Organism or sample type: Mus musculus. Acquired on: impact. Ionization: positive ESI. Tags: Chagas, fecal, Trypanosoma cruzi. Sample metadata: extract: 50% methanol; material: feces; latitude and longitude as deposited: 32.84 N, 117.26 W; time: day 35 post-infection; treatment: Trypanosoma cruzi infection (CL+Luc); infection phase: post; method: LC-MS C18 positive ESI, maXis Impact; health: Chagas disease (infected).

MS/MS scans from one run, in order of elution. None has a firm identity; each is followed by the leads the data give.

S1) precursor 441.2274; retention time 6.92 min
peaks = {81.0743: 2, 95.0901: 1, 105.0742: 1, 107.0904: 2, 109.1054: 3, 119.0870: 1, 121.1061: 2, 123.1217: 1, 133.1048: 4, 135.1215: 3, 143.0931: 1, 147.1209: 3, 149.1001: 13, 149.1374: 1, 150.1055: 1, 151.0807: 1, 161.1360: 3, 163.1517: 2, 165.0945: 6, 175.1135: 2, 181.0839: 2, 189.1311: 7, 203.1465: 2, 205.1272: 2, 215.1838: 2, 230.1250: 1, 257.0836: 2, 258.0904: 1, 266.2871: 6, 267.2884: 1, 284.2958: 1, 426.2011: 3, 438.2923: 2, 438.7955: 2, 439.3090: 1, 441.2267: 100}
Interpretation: Ion formula C24H34NaO6+; adduct and structure open. A better scan would help confirm this.

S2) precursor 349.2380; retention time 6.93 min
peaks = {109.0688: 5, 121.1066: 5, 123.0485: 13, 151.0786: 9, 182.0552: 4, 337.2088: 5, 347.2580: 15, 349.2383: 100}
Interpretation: Ion formula C21H33O4+; adduct and structure open. A better scan would help confirm this.

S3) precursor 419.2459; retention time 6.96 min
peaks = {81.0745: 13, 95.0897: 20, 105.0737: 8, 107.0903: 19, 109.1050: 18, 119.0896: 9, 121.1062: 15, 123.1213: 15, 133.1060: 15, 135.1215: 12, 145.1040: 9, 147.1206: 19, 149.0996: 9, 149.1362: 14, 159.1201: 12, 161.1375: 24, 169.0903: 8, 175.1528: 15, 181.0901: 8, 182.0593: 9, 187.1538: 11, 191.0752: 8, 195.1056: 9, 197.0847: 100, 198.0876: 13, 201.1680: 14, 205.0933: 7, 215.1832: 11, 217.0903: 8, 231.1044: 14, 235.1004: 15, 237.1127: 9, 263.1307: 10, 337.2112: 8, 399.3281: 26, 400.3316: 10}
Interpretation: Best ion formula, uncertain: C24H35O6+. A better scan would help confirm this. Much of the strong signal is not assigned to this ion.
